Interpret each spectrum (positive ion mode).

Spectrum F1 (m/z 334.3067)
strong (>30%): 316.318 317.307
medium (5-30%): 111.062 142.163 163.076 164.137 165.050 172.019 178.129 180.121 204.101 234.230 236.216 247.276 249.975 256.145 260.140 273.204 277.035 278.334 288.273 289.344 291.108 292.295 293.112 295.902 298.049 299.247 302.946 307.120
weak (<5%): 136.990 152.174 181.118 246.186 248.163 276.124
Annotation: Best ion formula, uncertain: C20H41NNaO+. This ion alone may not settle the call. Some main peaks are unassigned, so the spectrum may be mixed. RT = 2318 s

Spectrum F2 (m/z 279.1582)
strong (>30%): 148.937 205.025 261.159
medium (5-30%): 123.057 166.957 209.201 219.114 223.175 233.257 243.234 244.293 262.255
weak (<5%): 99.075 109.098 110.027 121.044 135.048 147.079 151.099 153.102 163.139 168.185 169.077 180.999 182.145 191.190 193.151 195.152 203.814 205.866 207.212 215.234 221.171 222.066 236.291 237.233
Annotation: Composition C16H23O4+; not identified further. This scan alone may not settle the call. Some main peaks are unassigned, so the spectrum may be mixed. RT = 2323 s

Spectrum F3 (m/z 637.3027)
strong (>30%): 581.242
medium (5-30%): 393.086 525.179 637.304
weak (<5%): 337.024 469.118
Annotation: Mass differences fit C4H8 to 581.242. Ranked ion formulas (unconfirmed): C29H49O15+ 0.87. Top candidate: [M+H]+ of C29H48O15. Assuming C29H49O15+: main product ions: 581.242 C25H41O15+, 525.179 C21H33O15+, 393.086 C11H21O15+. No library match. RT = 2323 s

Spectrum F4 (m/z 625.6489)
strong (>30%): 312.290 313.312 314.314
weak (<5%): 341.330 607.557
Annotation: Best ion formula, uncertain: C40H83N2O2+. The selected precursor is its M+2 isotope peak. RT = 2337 s

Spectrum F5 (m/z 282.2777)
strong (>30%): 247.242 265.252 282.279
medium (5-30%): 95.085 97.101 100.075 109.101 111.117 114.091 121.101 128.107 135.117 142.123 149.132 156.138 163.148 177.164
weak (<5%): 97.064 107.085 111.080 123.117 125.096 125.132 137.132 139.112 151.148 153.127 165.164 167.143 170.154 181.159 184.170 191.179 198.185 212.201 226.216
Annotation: Tentatively the lipid FA 18:1 amide (C18H35NO, [M+H]+). Estimated probability 0.61. RT = 2342 s.
Annotated peaks: 95.085 = C7H11+; 97.064 = C6H9O+; 97.101 = C7H13+; 100.075 = C5H10NO+; 107.085 = C8H11+; 109.101 = C8H13+; 111.080 = C7H11O+; 111.117 = C8H15+; 114.091 = C6H12NO+; 121.101 = C9H13+; 123.117 = C9H15+; 125.096 = C8H13O+; 125.132 = C9H17+; 128.107 = C7H14NO+; 135.117 = C10H15+; 137.132 = C10H17+; 139.112 = C9H15O+; 142.123 = C8H16NO+; 149.132 = C11H17+; 151.148 = C11H19+; 153.127 = C10H17O+; 156.138 = C9H18NO+; 165.164 = C12H21+; 167.143 = C11H19O+; 170.154 = C10H20NO+; 181.159 = C12H21O+; 184.170 = C11H22NO+ (loss of C7H14); 198.185 = C12H24NO+ (loss of C6H12); 212.201 = C13H26NO+ (loss of C5H10); 226.216 = C14H28NO+ (loss of C4H8); 247.242 = C18H31+ (loss of H2O + NH3); 265.252 = C18H33O+ (loss of NH3); 282.279 = precursor

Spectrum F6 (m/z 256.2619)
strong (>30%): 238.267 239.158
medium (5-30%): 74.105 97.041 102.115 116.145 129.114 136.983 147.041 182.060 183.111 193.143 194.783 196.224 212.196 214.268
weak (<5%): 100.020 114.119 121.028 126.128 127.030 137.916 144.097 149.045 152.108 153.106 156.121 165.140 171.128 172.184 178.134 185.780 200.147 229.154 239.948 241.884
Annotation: Best ion formula, uncertain: C16H34NO+. Some main peaks are unassigned, so the spectrum may be mixed. RT = 2346 s

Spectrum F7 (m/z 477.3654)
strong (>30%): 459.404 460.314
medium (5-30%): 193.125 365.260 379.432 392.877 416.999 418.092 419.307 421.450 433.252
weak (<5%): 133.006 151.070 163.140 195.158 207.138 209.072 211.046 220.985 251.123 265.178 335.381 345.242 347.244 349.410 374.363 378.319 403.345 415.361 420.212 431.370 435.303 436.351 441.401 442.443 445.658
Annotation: Best ion formula, uncertain: C28H49N2O4+. This scan alone may not settle the call. Some main peaks are unassigned, so the spectrum may be mixed. RT = 2347 s

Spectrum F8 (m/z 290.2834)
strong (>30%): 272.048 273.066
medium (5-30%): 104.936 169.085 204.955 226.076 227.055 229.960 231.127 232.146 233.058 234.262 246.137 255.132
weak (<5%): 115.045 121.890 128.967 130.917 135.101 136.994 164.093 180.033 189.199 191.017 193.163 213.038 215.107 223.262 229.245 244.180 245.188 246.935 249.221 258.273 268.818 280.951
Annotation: Best ion formula, uncertain: C20H36N+. This scan alone may not settle the call. Some main peaks are unassigned, so the spectrum may be mixed. RT = 2352 s

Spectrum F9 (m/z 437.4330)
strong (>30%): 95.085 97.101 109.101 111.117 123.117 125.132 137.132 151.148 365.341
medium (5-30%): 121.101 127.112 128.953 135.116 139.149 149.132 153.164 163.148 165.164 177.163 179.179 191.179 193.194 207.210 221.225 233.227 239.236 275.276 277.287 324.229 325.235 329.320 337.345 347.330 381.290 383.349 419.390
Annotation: Likely formula C29H56O2 ([M+H]+, ion C29H57O2+). Estimated probability 0.84. RT = 2354 s.
Annotated peaks: 95.085 = C7H11+; 97.101 = C7H13+; 109.101 = C8H13+; 111.117 = C8H15+; 121.101 = C9H13+; 123.117 = C9H15+; 125.132 = C9H17+; 127.112 = C8H15O+; 135.116 = C10H15+; 137.132 = C10H17+; 139.149 = C10H19+; 149.132 = C11H17+; 151.148 = C11H19+; 153.164 = C11H21+; 163.148 = C12H19+; 165.164 = C12H21+; 177.163 = C13H21+; 179.179 = C13H23+; 191.179 = C14H23+; 193.194 = C14H25+; 207.210 = C15H27+; 221.225 = C16H29+; 233.227 = C17H29+; 239.236 = C16H31O+; 337.345 = C23H45O+; 365.341 = C24H45O2+ (loss of C5H12)

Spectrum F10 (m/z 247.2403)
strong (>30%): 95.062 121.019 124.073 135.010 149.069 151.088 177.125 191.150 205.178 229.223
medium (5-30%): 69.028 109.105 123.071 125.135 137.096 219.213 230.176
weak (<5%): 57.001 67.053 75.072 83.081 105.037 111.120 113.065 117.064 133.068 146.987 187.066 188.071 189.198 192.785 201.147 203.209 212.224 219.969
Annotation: Best ion formula, uncertain: C18H31+. This scan alone may not settle the call. Some main peaks are unassigned, so the spectrum may be mixed. RT = 2357 s

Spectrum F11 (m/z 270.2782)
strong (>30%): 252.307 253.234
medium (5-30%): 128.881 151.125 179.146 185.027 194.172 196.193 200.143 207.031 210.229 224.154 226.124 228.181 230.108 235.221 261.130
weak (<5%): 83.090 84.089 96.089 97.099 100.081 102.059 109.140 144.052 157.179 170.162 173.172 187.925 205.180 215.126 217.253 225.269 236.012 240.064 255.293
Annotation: Best ion formula, uncertain: C17H36NO+. This scan alone may not settle the call. Some main peaks are unassigned, so the spectrum may be mixed. RT = 2366 s

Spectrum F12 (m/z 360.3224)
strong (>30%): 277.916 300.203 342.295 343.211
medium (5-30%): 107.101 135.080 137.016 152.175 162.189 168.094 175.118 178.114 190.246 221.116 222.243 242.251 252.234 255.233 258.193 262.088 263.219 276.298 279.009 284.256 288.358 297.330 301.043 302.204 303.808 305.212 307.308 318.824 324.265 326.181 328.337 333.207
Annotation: Composition C22H43NNaO+; not identified further. This ion alone may not settle the call. Some main peaks are unassigned, so the spectrum may be mixed. RT = 2381 s

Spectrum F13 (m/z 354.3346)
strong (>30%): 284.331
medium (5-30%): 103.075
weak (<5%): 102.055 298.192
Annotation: Likely formula C22H43NO2 ([M+H]+, ion C22H44NO2+). Estimated probability 0.73. RT = 2381 s.
Annotated peaks: 103.075 = C5H11O2+; 284.331 = C19H42N+ (loss of C3H2O2)

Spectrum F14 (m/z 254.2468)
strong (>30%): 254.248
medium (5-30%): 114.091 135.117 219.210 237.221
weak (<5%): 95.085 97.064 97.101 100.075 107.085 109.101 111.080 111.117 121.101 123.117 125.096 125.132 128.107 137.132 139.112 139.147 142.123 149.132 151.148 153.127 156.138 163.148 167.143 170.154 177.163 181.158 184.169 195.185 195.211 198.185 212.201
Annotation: Likely formula C16H31NO ([M+H]+, ion C16H32NO+). Estimated probability 0.83. RT = 2387 s.
Annotated peaks: 95.085 = C7H11+; 97.064 = C6H9O+; 97.101 = C7H13+; 100.075 = C5H10NO+; 107.085 = C8H11+; 109.101 = C8H13+; 111.080 = C7H11O+; 111.117 = C8H15+; 114.091 = C6H12NO+; 121.101 = C9H13+; 123.117 = C9H15+; 125.096 = C8H13O+; 125.132 = C9H17+; 128.107 = C7H14NO+; 135.117 = C10H15+; 137.132 = C10H17+; 139.112 = C9H15O+; 142.123 = C8H16NO+; 153.127 = C10H17O+; 156.138 = C9H18NO+ (loss of C7H14); 167.143 = C11H19O+ (loss of C5H13N); 170.154 = C10H20NO+ (loss of C6H12); 177.163 = C13H21+ (loss of C3H11NO); 181.158 = C12H21O+ (loss of C4H11N); 184.169 = C11H22NO+ (loss of C5H10); 198.185 = C12H24NO+ (loss of C4H8); 219.210 = C16H27+ (loss of H2O + NH3); 237.221 = C16H29O+ (loss of NH3); 254.248 = precursor

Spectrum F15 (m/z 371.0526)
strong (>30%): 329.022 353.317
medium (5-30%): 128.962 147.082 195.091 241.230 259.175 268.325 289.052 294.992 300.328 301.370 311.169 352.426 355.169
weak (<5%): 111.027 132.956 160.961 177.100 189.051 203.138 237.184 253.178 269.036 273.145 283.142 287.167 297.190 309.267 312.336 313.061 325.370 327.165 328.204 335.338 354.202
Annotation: Likely metal adduct ion. This scan alone may not settle the call. Estimated probability 0.76. RT = 2397 s

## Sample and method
Source: Homo sapiens
Instrument: LTQ Orbitrap Velos
Method: lipidomics, positive mode
Time: 12 hours
Treatment: icMERS-CoV infection
Material: Calu-3 2B4 cells
Study: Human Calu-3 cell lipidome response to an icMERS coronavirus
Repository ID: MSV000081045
